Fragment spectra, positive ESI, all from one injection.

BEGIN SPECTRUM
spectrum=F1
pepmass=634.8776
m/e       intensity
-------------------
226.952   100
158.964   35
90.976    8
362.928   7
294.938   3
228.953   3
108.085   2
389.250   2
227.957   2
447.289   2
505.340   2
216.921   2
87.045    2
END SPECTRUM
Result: Reads as inorganic or metal-containing ion. Confidence 0.80. Elutes at 661 s.

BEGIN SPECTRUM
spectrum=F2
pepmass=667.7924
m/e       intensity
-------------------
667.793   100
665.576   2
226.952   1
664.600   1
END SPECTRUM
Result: Reads as inorganic or metal-containing ion. This scan alone may not settle the call. Confidence 0.76. Elutes at 675 s.

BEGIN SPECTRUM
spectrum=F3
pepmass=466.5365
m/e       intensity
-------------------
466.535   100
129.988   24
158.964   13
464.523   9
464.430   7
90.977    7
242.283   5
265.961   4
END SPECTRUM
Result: Reads as inorganic or metal-containing ion. Confidence 0.80. Elutes at 678 s.

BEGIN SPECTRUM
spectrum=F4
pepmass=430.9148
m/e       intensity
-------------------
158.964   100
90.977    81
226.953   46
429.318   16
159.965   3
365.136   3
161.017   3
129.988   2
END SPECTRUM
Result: Reads as inorganic or metal-containing ion. Confidence 0.80. Elutes at 680 s.

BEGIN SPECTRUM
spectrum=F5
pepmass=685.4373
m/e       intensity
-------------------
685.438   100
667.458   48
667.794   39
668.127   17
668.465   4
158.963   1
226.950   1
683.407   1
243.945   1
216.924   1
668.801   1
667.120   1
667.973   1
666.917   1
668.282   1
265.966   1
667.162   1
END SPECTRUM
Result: The ion is C42H63NaO4P+. Another ion of the same compound would help confirm this. Much of the strong signal is not assigned to this ion. Elutes at 680 s.

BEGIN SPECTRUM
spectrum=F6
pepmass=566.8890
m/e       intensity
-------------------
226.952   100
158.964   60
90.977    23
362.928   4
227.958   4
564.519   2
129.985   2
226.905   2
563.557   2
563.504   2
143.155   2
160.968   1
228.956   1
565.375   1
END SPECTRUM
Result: Reads as inorganic or metal-containing ion. Confidence 0.80. Elutes at 683 s.

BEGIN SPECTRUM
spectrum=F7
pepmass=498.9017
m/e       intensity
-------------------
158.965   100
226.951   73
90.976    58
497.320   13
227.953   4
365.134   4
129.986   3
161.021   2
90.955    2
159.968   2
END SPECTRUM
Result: Likely salt cluster ion: C7H3O10F6Na6+. Confidence 0.96. Elutes at 689 s.

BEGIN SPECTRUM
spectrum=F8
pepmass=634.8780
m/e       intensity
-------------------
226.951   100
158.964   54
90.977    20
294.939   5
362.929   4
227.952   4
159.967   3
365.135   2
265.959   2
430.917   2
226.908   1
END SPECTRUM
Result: Reads as inorganic or metal-containing ion. Confidence 0.80. Elutes at 692 s.

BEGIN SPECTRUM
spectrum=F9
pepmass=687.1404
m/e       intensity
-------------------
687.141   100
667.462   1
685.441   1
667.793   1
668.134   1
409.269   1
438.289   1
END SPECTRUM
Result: Reads as inorganic or metal-containing ion. This scan alone may not settle the call. Confidence 0.77. Elutes at 693 s.

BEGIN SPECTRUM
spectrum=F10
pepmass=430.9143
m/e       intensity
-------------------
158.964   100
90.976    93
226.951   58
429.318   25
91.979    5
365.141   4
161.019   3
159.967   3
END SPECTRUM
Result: Reads as inorganic or metal-containing ion. Confidence 0.80. Elutes at 711 s.

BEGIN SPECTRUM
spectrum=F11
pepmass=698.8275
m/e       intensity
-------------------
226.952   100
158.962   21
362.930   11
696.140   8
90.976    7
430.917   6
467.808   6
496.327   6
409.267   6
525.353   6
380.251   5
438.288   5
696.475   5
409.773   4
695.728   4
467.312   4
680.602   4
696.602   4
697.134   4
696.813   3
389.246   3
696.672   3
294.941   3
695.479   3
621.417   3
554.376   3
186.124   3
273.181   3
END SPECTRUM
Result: Reads as inorganic or metal-containing ion. This scan alone may not settle the call. Confidence 0.72. Elutes at 713 s.

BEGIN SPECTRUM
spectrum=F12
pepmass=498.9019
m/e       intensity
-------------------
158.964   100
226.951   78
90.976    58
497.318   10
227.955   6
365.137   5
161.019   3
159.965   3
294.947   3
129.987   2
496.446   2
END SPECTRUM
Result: Likely salt cluster ion: C7H3O10F6Na6+. Confidence 0.96. Elutes at 722 s.

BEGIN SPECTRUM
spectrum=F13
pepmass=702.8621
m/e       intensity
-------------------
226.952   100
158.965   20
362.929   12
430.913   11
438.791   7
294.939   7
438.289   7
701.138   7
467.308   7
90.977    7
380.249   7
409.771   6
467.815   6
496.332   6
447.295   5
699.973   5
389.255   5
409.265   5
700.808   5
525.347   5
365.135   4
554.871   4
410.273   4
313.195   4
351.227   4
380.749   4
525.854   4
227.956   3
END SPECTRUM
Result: Likely salt cluster ion: C7H14O21P2Na9+. Confidence 0.82. Elutes at 723 s.

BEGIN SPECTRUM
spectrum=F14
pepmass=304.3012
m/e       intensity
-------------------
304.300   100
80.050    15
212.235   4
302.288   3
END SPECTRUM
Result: [M]+ of C21H38N; probably Cetylpyridinium, CCCCCCCCCCCCCCCC[n+]1ccccc1 or a near isomer. Likely class: Pyridines and derivatives. Confidence 0.87. Elutes at 730 s.
Ranked candidates for C21H38N [M]+: Cetylpyridinium, CCCCCCCCCCCCCCCC[n+]1ccccc1 (87%) | not listed (13%)
Peak formulas, by exact mass: 80.050 = C5H6N+ | 304.300 = precursor

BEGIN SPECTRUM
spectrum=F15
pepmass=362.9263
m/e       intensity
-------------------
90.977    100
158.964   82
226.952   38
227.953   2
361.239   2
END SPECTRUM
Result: Reads as inorganic or metal-containing ion. Confidence 0.80. Elutes at 731 s.

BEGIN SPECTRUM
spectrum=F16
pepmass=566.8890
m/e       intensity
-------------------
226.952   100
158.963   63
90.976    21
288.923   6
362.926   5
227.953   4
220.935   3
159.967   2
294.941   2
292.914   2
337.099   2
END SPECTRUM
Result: Reads as inorganic or metal-containing ion. Confidence 0.80. Elutes at 733 s.

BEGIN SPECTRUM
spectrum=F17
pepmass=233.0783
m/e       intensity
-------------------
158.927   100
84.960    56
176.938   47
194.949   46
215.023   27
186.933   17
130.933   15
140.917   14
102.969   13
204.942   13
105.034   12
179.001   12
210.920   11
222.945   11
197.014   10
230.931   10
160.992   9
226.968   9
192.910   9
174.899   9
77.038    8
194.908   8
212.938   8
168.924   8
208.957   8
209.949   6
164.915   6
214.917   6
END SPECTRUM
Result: Reads as inorganic or metal-containing ion. Confidence 0.80. Elutes at 740 s.

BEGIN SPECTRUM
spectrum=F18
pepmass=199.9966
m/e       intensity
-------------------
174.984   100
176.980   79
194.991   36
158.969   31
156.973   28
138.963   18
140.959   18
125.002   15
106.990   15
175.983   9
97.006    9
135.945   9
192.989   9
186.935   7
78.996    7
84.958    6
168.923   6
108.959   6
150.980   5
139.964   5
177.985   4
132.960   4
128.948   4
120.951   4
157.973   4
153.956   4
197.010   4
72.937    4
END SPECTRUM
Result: Reads as inorganic or metal-containing ion. Confidence 0.80. Elutes at 748 s.

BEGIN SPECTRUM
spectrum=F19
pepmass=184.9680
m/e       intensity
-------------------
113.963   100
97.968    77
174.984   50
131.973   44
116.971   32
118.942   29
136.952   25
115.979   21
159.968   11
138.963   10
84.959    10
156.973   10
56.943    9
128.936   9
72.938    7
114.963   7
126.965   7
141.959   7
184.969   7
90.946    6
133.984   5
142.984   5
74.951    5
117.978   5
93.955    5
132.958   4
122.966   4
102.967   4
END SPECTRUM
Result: Reads as inorganic or metal-containing ion. Confidence 0.80. Elutes at 748 s.

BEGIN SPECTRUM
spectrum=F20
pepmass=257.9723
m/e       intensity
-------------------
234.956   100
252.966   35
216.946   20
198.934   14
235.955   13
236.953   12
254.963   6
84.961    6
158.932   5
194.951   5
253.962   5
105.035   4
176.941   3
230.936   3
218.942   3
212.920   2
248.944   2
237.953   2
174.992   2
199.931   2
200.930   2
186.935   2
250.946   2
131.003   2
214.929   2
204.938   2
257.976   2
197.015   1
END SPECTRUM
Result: Reads as inorganic or metal-containing ion. Confidence 0.80. Elutes at 752 s.

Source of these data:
Organism or sample type: Homo sapiens
Instrument: impact
Sample: method: C18 RP-UHPLC, positive mode, Bruker Maxis Impact; material: Stool
Project: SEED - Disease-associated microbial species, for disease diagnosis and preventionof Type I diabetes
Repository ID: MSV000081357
